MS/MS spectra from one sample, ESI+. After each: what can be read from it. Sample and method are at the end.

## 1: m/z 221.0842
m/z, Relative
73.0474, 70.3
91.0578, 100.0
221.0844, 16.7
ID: Likely metal adduct ion. Confidence 0.97. Elutes at 3 s.

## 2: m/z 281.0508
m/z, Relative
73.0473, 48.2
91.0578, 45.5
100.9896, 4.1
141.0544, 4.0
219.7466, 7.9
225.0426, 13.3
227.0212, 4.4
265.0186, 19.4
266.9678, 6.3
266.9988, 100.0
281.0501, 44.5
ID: Likely siloxane background ion. Confidence 0.95. Elutes at 7 s.

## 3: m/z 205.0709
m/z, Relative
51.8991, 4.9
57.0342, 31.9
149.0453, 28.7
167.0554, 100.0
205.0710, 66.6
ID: Likely siloxane background ion. Confidence 0.95. Elutes at 8 s.

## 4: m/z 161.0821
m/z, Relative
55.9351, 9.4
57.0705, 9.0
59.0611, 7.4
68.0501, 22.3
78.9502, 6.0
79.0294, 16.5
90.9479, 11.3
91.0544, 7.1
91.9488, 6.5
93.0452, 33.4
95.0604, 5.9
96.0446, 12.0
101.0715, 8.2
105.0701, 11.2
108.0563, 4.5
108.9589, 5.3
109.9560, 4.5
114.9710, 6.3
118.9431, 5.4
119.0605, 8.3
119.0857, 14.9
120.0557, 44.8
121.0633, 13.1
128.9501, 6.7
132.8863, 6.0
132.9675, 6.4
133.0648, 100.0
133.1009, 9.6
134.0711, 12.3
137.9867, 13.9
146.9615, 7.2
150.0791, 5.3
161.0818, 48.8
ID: Fragments: 120.0557 C6H6N3+, 119.0605 C7H7N2+, 95.0604 C5H7N2+, 93.0452 C5H5N2+, 79.0294 C4H3N2+, 68.0501 C4H6N+. Composition C8H9N4+; not identified further. Elutes at 17 s.

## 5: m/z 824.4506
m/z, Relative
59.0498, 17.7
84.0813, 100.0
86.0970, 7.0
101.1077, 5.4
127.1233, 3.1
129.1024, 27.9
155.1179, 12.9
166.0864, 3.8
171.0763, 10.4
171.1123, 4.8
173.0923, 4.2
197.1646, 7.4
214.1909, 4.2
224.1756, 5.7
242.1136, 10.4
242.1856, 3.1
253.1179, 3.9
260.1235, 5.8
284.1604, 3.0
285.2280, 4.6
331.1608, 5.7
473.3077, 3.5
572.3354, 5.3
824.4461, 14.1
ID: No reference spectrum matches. No confident formula. Fragments with one fitting formula: 155.1179 C8H15N2O+, 129.1024 C6H13N2O+, 84.0813 C5H10N+. Possible markers: 84.0813 (lysine or pipecolate immonium). Elutes at 19 s.

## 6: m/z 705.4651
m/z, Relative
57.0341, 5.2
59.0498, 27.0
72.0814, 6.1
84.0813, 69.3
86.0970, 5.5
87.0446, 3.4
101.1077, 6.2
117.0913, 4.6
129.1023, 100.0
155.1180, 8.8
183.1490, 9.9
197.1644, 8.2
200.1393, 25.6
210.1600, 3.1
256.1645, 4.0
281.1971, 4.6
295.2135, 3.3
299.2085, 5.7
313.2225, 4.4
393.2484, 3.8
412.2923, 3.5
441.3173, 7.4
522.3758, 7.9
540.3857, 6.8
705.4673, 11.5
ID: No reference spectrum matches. No confident formula. Fragments with one fitting formula: 155.1180 C8H15N2O+, 129.1023 C6H13N2O+, 84.0813 C5H10N+. Possible markers: 84.0813 (lysine or pipecolate immonium). Elutes at 20 s.

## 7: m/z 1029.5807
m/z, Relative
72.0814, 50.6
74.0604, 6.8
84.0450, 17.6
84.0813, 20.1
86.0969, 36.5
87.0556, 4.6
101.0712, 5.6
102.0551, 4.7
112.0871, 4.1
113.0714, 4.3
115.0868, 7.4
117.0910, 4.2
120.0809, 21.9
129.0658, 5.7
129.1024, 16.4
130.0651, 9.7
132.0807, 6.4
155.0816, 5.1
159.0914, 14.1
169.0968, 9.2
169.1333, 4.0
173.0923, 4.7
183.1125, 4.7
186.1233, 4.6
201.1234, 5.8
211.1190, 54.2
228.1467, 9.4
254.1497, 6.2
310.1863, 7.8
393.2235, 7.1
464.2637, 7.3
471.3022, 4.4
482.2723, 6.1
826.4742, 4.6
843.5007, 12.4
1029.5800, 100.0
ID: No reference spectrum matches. No confident formula. Fragments with one fitting formula: 120.0809 C8H10N+, 86.0969 C5H12N+, 72.0814 C4H10N+. Possible markers: 120.0809 (phenylalanine immonium), 86.0969 (leucine or isoleucine immonium). Elutes at 20 s.

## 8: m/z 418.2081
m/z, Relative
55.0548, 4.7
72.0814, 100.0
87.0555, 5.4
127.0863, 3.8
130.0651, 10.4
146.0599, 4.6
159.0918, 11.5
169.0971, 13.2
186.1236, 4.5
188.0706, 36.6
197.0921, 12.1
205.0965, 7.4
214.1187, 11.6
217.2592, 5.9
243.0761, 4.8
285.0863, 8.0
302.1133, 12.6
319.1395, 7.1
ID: Peaks explained: 214.1187 C9H16N3O3+, 197.0921 C9H13N2O3+, 188.0706 C11H10NO2+, 169.0971 C8H13N2O2+, 159.0918 C10H11N2+, 72.0814 C4H10N+. Likely CC(C)C(N)C(=O)NC(CC(N)=O)C(=O)NC(Cc1c[nH]c2ccccc12)C(=O)O or a close isomer (C20H27N5O5, [M+H]+). Class: Polypeptides. Confidence 0.71. Elutes at 20 s.
Structure candidates for C20H27N5O5 [M+H]+, most likely first: 71% CC(C)C(N)C(=O)NC(CC(N)=O)C(=O)NC(Cc1c[nH]c2ccccc12)C(=O)O | 29% something else

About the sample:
Instrument: Q Exactive HF
Run type: standard
Dose: 10 ug/mL
Material: galinamide
Dataset: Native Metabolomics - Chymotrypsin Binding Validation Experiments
Keywords: Native Metabolomics, Protease Binder, Protein-Metabolite Interaction
